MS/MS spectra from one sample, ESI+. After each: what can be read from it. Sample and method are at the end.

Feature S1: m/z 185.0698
strong, > 20 %: m/z 63.0227 [C5H3+], 88.0301, 89.0364, 113.0384 [C9H5+ (C2H4N2O lost)], 114.0460, 140.0466
medium, 5–20 %: m/z 51.0214 [C4H3+], 52.0309, 62.0141, 64.0310, 67.0377, 74.0120, 75.0188, 76.0307, 77.0381 [C6H5+], 78.0338 [C5H4N+], 79.0430, 80.0475, 86.0139, 87.0208, 90.0409, 91.0503, 114.0334, 115.0505, 116.0538, 127.0456, 141.0544
weak, ≤ 5 %: m/z 54.0355, 75.0063, 98.0174, 102.0429, 117.0598, 154.0602, 166.0472
Annotation: Best ion formula, uncertain: C11H9N2O+. Confidence 0.58. tR 1.5 min.
Possible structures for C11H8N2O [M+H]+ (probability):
  1H-perimidin-4-ol, Oc1ccc2cccc3c2c1N=CN3: 0.14
  other: 0.86

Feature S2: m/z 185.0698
strong, > 20 %: m/z 50.0137, 51.0214 [C4H3+], 63.0228 [C5H3+], 77.0383 [C6H5+], 88.0290, 89.0374 [C7H5+ (C4H4N2O lost)], 90.0401, 102.0415, 113.0355, 130.0600, 140.0486 [C10H6N+ (CH3NO lost)]
medium, 5–20 %: m/z 61.0072, 62.0159, 64.0247, 65.0383 [C5H5+], 66.0398, 67.0411, 74.0160, 75.0242, 76.0233, 86.0121, 87.0236, 88.0180, 91.0529 [C7H7+ (C4H2N2O lost)], 103.0547 [C8H7+ (C3H2N2O lost)], 110.0172, 114.0313, 115.0560, 116.0555, 128.0487 [C9H6N+ (C2H3NO lost)], 138.0351, 166.0472
weak, ≤ 5 %: m/z 112.0212, 129.0607
Annotation: Likely formula C11H8N2O ([M+H]+, ion C11H9N2O+). Confidence 0.86. tR 1.5 min.

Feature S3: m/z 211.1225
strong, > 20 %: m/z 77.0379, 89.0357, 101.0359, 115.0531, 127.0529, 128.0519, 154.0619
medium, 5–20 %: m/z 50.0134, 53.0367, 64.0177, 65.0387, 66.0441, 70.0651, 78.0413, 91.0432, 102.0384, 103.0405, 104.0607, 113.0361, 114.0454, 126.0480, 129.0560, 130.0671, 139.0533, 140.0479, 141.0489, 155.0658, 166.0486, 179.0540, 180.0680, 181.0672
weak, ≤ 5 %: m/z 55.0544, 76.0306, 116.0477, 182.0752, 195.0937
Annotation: Ion formula C14H15N2+; adduct and structure open. A better scan would help confirm this. tR 1.3 min.

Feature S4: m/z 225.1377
strong, > 20 %: m/z 102.0437, 127.0533 [C10H7+ (C5H10N2 lost)], 128.0527, 154.0634 [C11H8N+ (C4H9N lost)]
medium, 5–20 %: m/z 51.0219 [C4H3+], 63.0193, 65.0392 [C5H5+], 77.0386 [C6H5+], 88.0272, 89.0350, 101.0372 [C8H5+], 114.0478, 115.0544 [C9H7+], 116.0523, 125.0334, 126.0453, 129.0504, 129.0653, 139.0372, 140.0468, 153.0545, 155.0706, 181.0731, 182.0735
weak, ≤ 5 %: m/z 75.0242, 78.0400, 91.0532, 103.0542, 113.0363, 141.0542, 152.0443, 168.0720, 170.0769, 179.0578, 180.0756, 183.8692
Annotation: Likely formula C15H16N2 ([M+H]+, ion C15H17N2+). A better scan would help confirm this. Confidence 0.81. tR 1.4 min.
Possible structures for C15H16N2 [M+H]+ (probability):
  1-butyl-9H-pyrido[3,4-b]indole, CCCCc1nccc2c1[nH]c1ccccc12: 0.16
  Marinoquinoline B, CC(C)Cc1nc2ccccc2c2cc[nH]c12: 0.08
  1-(2-methylpropyl)-9H-pyrido[3,4-b]indole, CC(C)Cc1nccc2c1[nH]c1ccccc12: 0.04
  other: 0.72

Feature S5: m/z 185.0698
strong, > 20 %: m/z 51.0210, 62.0146, 63.0220 [C5H3+], 74.0136, 75.0204, 77.0369 [C6H5+], 88.0300, 89.0361, 90.0451, 102.0466, 113.0367 [C9H5+ (C2H4N2O lost)], 131.0656, 140.0461
medium, 5–20 %: m/z 50.0153, 52.0306, 54.0339 [C3H4N+], 61.0068, 64.0161, 64.0318, 65.0364, 76.0284, 86.0146, 87.0223, 88.0171, 100.0095, 112.0207, 114.0366, 115.0533 [C9H7+ (C2H2N2O lost)], 116.0383, 116.0562, 117.0415, 117.0553, 137.1270, 141.0504, 142.0501, 167.0508
Annotation: Likely formula C11H8N2O ([M+H]+, ion C11H9N2O+). Confidence 0.75. tR 1.5 min.

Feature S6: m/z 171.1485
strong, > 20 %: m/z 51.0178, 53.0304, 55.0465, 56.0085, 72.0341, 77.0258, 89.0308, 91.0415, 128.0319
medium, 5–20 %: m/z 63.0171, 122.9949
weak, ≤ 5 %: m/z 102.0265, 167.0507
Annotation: Best ion formula, uncertain: C9H19N2O+. A better scan would help confirm this. Some main peaks are unassigned, so the spectrum may be mixed. tR 1.5 min.

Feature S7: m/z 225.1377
strong, > 20 %: m/z 77.0374 [C6H5+], 115.0535 [C9H7+], 127.0533 [C10H7+ (C5H10N2 lost)], 128.0507 [C9H6N+ (C6H11N lost)], 129.0524, 154.0627, 155.0670
medium, 5–20 %: m/z 54.0320 [C3H4N+], 65.0412, 88.0296, 89.0362, 101.0354, 102.0295, 102.0440, 103.0523 [C8H7+], 113.0399, 114.0431, 116.0548, 130.0588, 140.0495 [C10H6N+ (C5H11N lost)], 153.0531, 179.0587, 180.0791 [C13H10N+ (C2H7N lost)], 181.0752 [C12H9N2+ (C3H8 lost)], 181.0939
weak, ≤ 5 %: m/z 51.0254, 63.0201, 76.0296, 78.0430, 79.0296, 105.0413, 125.0365, 141.0535, 156.0494, 180.0585, 182.0828
Annotation: Likely formula C15H16N2 ([M+H]+, ion C15H17N2+). A better scan would help confirm this. Confidence 0.81. tR 1.4 min.
Possible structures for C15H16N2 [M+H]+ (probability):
  1-butyl-9H-pyrido[3,4-b]indole, CCCCc1nccc2c1[nH]c1ccccc12: 0.16
  Marinoquinoline B, CC(C)Cc1nc2ccccc2c2cc[nH]c12: 0.08
  1-(2-methylpropyl)-9H-pyrido[3,4-b]indole, CC(C)Cc1nccc2c1[nH]c1ccccc12: 0.04
  other: 0.72

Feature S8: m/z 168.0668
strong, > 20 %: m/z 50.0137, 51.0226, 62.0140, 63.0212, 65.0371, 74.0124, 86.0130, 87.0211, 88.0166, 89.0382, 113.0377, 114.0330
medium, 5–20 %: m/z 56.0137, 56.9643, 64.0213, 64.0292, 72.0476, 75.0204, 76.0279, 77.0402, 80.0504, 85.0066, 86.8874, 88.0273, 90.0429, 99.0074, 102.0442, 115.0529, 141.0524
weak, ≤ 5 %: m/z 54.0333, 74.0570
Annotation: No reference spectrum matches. Formula: undetermined. Low-mass fragments fit 80.0504 C5H6N+, 56.0137 C2H2NO+. tR 1.5 min.

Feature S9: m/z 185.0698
strong, > 20 %: m/z 51.0223 [C4H3+], 62.0133, 63.0216 [C5H3+], 74.0134, 75.0216, 77.0383 [C6H5+], 87.0230, 88.0295, 89.0353, 90.0303, 113.0371 [C9H5+ (C2H4N2O lost)], 114.0391, 140.0473
medium, 5–20 %: m/z 50.0142, 52.0234, 55.9320, 64.0297, 65.0228, 65.0389 [C5H5+], 76.0313, 90.0462, 91.0576, 101.0369 [C8H5+ (C3H4N2O lost)], 102.0301, 104.0490 [C7H6N+ (C4H3NO lost)], 116.0374, 128.0510, 139.0370, 141.0503
weak, ≤ 5 %: m/z 78.0305, 78.0458, 115.0455, 142.0374, 142.1405
Annotation: Likely formula C11H8N2O ([M+H]+, ion C11H9N2O+). Confidence 0.75. tR 1.5 min.

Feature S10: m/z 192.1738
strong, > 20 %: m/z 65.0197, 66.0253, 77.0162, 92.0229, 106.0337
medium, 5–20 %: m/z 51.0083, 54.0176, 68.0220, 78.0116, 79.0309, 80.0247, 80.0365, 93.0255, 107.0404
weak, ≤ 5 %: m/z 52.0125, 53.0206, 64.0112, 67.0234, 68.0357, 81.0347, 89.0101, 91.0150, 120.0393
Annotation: Ion formula C13H22N+; adduct and structure open. A better scan would help confirm this. Some main peaks are unassigned, so the spectrum may be mixed. tR 1.6 min.

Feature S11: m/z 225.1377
strong, > 20 %: m/z 77.0375 [C6H5+], 102.0449, 115.0523 [C9H7+], 127.0525 [C10H7+ (C5H10N2 lost)], 128.0536, 153.0557, 154.0636 [C11H8N+ (C4H9N lost)]
medium, 5–20 %: m/z 51.0206, 65.0368 [C5H5+], 78.0464, 80.0477 [C5H6N+], 88.0289, 89.0384 [C7H5+], 101.0371 [C8H5+], 103.0491, 113.0321, 114.0437, 117.0401, 129.0590, 140.0456, 141.0536, 142.0606, 155.0626, 166.0508, 179.0569, 181.0719, 193.0781
weak, ≤ 5 %: m/z 68.0257, 76.0230, 90.0335, 107.0557, 125.0404, 130.0620, 164.0466, 167.0736, 180.0744
Annotation: Likely formula C15H16N2 ([M+H]+, ion C15H17N2+). Confidence 0.83. tR 1.4 min.
Possible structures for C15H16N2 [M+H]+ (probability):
  1-butyl-9H-pyrido[3,4-b]indole, CCCCc1nccc2c1[nH]c1ccccc12: 0.23
  1-(2-methylpropyl)-9H-pyrido[3,4-b]indole, CC(C)Cc1nccc2c1[nH]c1ccccc12: 0.17
  other: 0.60

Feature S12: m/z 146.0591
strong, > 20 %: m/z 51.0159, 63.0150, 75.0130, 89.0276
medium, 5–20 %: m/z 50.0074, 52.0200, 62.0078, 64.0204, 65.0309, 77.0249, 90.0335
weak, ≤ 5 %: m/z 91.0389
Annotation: Ion formula C9H8NO+; adduct and structure open. A better scan would help confirm this. Some main peaks are unassigned, so the spectrum may be mixed. tR 1.4 min.

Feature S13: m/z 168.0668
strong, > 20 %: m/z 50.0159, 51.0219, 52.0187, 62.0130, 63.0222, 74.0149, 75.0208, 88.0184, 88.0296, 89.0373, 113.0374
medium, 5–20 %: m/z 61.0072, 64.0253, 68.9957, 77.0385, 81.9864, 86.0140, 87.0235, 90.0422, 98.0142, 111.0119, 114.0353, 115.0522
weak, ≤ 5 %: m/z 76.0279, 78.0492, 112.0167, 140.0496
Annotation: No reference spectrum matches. Formula: undetermined. Precursor loses 3 H2O to 114.0353. Low-mass fragments fit 77.0385 C6H5+, 52.0187 C3H2N+. tR 1.5 min.

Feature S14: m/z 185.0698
strong, > 20 %: m/z 51.0216 [C4H3+], 63.0223 [C5H3+], 75.0222, 77.0381 [C6H5+], 87.0198, 88.0288, 89.0374 [C7H5+ (C4H4N2O lost)], 90.0434, 113.0373 [C9H5+ (C2H4N2O lost)], 114.0439, 140.0503 [C10H6N+ (CH3NO lost)]
medium, 5–20 %: m/z 62.0144, 64.0281, 67.0393, 74.0149, 75.0067, 78.0419, 101.0332, 115.0499, 138.0315
weak, ≤ 5 %: m/z 52.0294, 53.0359, 64.0170 [C4H2N+], 65.0297, 65.0402, 76.0249, 79.0411, 91.0498, 102.0293, 118.0579, 124.0145, 127.0400, 137.0221, 139.0422
Annotation: Likely formula C11H8N2O ([M+H]+, ion C11H9N2O+). Confidence 0.76. tR 1.5 min.

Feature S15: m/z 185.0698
strong, > 20 %: m/z 51.0212 [C4H3+], 61.0071, 63.0228 [C5H3+], 64.0256, 77.0388 [C6H5+], 87.0215, 88.0177, 89.0381 [C7H5+ (C4H4N2O lost)], 113.0360, 114.0325, 115.0515, 128.0493 [C9H6N+ (C2H3NO lost)], 139.0397, 140.0480 [C10H6N+ (CH3NO lost)]
medium, 5–20 %: m/z 50.0158, 52.0316, 62.0161, 65.0371 [C5H5+], 74.0144, 75.0212, 76.0300, 86.0109, 87.0054, 89.0217, 90.0394, 91.0528 [C7H7+ (C4H2N2O lost)], 93.0560, 99.0199, 101.0361, 102.0465, 112.0166, 131.0666, 141.0448 [C9H5N2+ (C2H4O lost)], 155.0567, 165.0373
weak, ≤ 5 %: m/z 115.0369
Annotation: Likely formula C11H8N2O ([M+H]+, ion C11H9N2O+). Confidence 0.86. tR 1.5 min.

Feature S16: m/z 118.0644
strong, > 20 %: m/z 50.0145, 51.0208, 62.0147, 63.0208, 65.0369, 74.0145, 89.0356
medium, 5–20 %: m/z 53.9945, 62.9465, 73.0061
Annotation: Ion formula C8H8N+; adduct and structure open. A better scan would help confirm this. Some main peaks are unassigned, so the spectrum may be mixed. tR 1.4 min.

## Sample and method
Sample origin: Antarctic bacteria
Acquired on: Agilent QTOF
Medium: M2
Project: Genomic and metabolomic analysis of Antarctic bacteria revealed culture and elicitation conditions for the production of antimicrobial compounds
